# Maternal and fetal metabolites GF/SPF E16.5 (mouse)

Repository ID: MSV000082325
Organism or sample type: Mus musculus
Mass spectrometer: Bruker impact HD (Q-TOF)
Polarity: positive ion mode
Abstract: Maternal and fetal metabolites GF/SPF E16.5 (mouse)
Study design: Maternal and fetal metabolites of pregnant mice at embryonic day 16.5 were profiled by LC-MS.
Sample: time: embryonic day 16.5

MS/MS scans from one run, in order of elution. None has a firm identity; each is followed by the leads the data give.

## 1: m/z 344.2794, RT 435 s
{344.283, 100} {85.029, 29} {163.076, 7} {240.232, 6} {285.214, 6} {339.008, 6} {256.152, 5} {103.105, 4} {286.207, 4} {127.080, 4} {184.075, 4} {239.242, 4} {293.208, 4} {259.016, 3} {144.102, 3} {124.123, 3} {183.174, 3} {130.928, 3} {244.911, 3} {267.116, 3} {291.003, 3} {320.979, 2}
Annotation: By mass alone: 144.102 C7H14NO2+, 85.029 C4H5O2+. Candidate ion formulas, none certain: C19H38NO4+ (score 0.29, explains 33%). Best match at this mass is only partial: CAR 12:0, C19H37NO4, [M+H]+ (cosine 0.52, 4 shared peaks).

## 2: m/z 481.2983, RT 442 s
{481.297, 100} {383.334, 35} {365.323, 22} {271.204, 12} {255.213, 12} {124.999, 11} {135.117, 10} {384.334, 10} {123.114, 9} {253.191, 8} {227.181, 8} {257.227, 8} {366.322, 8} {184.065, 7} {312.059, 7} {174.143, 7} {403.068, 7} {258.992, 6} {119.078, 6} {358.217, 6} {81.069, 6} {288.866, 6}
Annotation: By mass alone: 135.117 C10H15+.

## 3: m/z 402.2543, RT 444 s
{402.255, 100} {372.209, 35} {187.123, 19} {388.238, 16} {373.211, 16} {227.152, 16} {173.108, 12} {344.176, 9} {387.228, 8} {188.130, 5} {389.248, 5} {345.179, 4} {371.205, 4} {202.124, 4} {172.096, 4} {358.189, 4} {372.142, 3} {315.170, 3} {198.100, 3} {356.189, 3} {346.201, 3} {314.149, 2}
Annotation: Ion formula probably C26H32N3O+.
